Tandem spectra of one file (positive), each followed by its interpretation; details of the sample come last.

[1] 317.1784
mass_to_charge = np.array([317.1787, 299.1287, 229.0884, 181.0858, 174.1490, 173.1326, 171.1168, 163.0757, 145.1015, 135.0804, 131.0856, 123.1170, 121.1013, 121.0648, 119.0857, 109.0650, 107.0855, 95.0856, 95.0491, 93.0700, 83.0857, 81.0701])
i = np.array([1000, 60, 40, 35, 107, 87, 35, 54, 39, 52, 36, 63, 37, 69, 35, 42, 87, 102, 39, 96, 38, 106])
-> Small ions: 173.1326 C13H17+, 171.1168 C13H15+, 145.1015 C11H13+, 131.0856 C10H11+, 123.1170 C9H15+, 121.1013 C9H13+, 119.0857 C9H11+, 109.0650 C7H9O+, 107.0855 C8H11+, 95.0856 C7H11+, 95.0491 C6H7O+, 93.0700 C7H9+, 83.0857 C6H11+, 81.0701 C6H9+. Retention time: 295 s.

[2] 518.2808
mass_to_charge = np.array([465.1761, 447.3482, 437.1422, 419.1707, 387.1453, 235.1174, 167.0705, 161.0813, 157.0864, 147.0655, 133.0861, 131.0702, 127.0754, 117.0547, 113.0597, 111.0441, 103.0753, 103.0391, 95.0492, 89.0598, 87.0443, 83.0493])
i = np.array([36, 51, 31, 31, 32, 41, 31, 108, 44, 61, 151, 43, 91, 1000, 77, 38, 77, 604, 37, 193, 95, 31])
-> [M+NH4]+ of C21H40O13; best candidate, uncertain: COC(=O)COCCOCCOCCOCCOCCOCCOCCOCCOCC(=O)O. Likely class: Carboxylic acids and derivatives. Retention time: 294 s.
Candidates for C21H40O13 [M+NH4]+, with the chance of each: COC(=O)COCCOCCOCCOCCOCCOCCOCCOCCOCC(=O)O: 64% | other: 36%
Peaks: 87.0443 C4H7O2+ | 89.0598 C4H9O2+ | 103.0391 C4H7O3+ | 103.0753 C5H11O2+ | 113.0597 C6H9O2+ | 117.0547 C5H9O3+ | 127.0754 C7H11O2+ | 131.0702 C6H11O3+ | 133.0861 C6H13O3+ | 147.0655 C6H11O4+ | 157.0864 C8H13O3+ | 161.0813 C7H13O4+ | 235.1174 C10H19O6+

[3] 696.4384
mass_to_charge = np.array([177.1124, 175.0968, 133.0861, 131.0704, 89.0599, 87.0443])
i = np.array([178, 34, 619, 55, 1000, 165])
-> [M+NH4]+ of C30H62O16, probably HO-PEG15-OH, OCCOCCOCCOCCOCCOCCOCCOCCOCCOCCOCCOCCOCCOCCOCCO. Retention time: 292 s.
Candidates for C30H62O16 [M+NH4]+, with the chance of each: HO-PEG15-OH, OCCOCCOCCOCCOCCOCCOCCOCCOCCOCCOCCOCCOCCOCCOCCO: 89% | other: 11%
Peaks: 87.0443 C4H7O2+ | 89.0599 C4H9O2+ (piece *CCOCCO) | 131.0704 C6H11O3+ | 133.0861 C6H13O3+ (piece *CCOCCOCCO) | 177.1124 C8H17O4+ (piece *CCOCCOCCOCCO)

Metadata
Source given for the study: environmental samples
Acquired on: Q Exactive
Preparation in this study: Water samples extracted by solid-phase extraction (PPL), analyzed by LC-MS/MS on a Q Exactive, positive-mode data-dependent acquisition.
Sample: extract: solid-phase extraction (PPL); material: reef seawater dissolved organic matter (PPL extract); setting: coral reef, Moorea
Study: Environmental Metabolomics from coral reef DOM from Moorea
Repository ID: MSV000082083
